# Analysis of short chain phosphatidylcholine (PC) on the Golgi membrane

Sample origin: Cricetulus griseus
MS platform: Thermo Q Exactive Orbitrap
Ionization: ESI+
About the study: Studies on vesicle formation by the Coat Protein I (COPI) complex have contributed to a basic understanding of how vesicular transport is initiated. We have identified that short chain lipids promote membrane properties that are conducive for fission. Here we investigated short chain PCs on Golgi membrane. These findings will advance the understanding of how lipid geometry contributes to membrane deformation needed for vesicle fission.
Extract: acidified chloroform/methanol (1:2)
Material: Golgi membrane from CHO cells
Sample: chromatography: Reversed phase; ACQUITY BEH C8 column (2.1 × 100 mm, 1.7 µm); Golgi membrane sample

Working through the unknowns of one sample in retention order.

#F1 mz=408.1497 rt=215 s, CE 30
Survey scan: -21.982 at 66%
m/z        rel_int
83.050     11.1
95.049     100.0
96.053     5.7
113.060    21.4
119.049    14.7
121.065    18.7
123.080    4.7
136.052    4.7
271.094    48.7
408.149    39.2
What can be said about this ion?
Likely formula C22H24O6 ([M+Na]+, ion C22H24NaO6+). Class: Benzene and substituted derivatives. The selected precursor is its M+1 isotope peak.

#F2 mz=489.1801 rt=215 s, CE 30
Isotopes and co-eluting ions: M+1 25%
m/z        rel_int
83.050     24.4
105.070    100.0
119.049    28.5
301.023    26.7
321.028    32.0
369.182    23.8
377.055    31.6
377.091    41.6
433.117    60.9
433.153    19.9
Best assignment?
Low-mass fragments fit 105.070 C8H9+, 83.050 C5H7O+.

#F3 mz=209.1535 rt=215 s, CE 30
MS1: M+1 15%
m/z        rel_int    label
57.071     0.6        C4H9+
109.101    0.6        C8H13+
141.000    0.9
209.153    100.0      precursor
Annotation?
Tentative composition C13H21O2+.

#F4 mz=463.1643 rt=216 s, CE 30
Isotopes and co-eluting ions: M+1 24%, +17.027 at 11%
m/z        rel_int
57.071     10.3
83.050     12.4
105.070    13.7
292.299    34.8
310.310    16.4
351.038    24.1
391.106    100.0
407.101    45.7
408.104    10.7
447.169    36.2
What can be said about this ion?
Low-mass fragments fit 105.070 C8H9+, 83.050 C5H7O+.

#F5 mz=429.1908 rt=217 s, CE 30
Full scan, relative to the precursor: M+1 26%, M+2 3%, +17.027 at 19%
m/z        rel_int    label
95.049     2.4
105.070    100.0      C8H9+
106.073    7.4
119.049    4.8        C8H7O+
Identity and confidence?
Tentative composition C24H29O7+.

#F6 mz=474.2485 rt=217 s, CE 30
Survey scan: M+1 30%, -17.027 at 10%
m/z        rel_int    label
69.034     2.3
88.076     2.9
105.070    100.0      C8H9+
106.073    8.6
111.044    4.6        C6H7O2+
119.049    5.1        C8H7O+
121.065    5.6        C8H9O+
129.055    6.1        C6H9O3+
189.075    2.7
Which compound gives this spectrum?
Tentative composition C26H36NO7+.

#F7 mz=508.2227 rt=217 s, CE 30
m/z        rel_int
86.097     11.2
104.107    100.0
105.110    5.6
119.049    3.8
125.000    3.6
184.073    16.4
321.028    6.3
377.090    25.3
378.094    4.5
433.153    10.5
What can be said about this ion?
Low-mass fragments fit 104.107 C5H14NO+, 86.097 C5H12N+. The spectrum may be mixed.

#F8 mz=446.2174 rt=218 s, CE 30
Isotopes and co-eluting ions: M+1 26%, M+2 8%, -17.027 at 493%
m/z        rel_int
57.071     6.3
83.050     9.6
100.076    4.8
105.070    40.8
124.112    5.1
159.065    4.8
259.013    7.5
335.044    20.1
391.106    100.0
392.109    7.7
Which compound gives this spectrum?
Low-mass fragments fit 124.112 C8H14N+, 105.070 C8H9+, 83.050 C5H7O+.

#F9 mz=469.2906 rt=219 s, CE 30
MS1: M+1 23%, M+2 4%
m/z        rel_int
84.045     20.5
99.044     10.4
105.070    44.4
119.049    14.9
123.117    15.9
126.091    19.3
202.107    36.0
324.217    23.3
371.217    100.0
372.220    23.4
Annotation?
Candidate ion formulas, none certain: C24H41N2O7+, score 0.69. Under C24H41N2O7+: fragment formulas: 371.217 C18H31N2O6+, 324.217 C18H30NO4+, 202.107 C9H16NO4+, 126.091 C7H12NO+, 119.049 C8H7O+, 105.070 C8H9+, 99.044 C5H7O2+, 84.045 C4H6NO+.

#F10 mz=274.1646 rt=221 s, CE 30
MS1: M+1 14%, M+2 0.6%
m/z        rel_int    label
57.071     100.0      C4H9+
69.071     8.8        C5H9+
87.081     30.9       C5H11O+
137.036    13.7
141.127    9.1        C9H17O+
151.052    18.3
167.143    7.4        C11H19O+
185.153    59.6       C11H21O2+
186.157    10.5
207.114    40.4
Annotation?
Tentative composition C13H24NO5+. This spectrum alone may not be enough to confirm it.

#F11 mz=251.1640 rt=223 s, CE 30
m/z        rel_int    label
57.034     17.0       C3H5O+
57.071     11.8       C4H9+
75.045     19.8       C3H7O2+
83.050     12.5       C5H7O+
95.049     31.6       C6H7O+
111.044    13.5       C6H7O2+
119.049    100.0      C8H7O+
120.053    13.6
177.127    40.8       C12H17O+
209.154    12.7       C13H21O2+
What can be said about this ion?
Likely formula C15H22O3 ([M+H]+, ion C15H23O3+). The spectrum may be mixed.

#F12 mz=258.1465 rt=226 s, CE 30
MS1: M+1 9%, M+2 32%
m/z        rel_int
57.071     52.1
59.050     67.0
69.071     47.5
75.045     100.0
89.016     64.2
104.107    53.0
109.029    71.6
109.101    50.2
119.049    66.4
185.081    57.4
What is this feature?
Low-mass fragments fit 109.101 C8H13+, 109.029 C6H5O2+, 104.107 C5H14NO+, 75.045 C3H7O2+, 69.071 C5H9+.

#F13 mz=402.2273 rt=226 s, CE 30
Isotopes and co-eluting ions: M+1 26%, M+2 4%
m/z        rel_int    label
83.050     2.5
101.060    3.0
105.070    2.3
119.049    100.0      C8H7O+
120.053    8.9
237.112    7.3
Identity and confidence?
Tentative composition C23H32NO5+.

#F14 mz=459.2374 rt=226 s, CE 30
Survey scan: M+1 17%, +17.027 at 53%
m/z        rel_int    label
69.034     2.7
74.097     4.6
81.034     2.9
105.070    100.0      C8H9+
106.073    8.2
119.049    10.4       C8H7O+
119.086    3.6
121.065    2.5
417.237    2.2
Which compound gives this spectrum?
Tentative composition C26H35O7+.

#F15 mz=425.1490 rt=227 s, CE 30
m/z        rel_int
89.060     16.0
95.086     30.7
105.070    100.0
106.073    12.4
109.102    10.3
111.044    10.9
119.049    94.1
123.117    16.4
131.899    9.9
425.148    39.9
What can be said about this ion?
Low-mass fragments fit 111.044 C6H7O2+, 109.102 C8H13+, 105.070 C8H9+, 95.086 C7H11+, 89.060 C4H9O2+. Candidate ion formulas, none certain: C26H21N2O4+, score 0.49. The spectrum may be mixed.
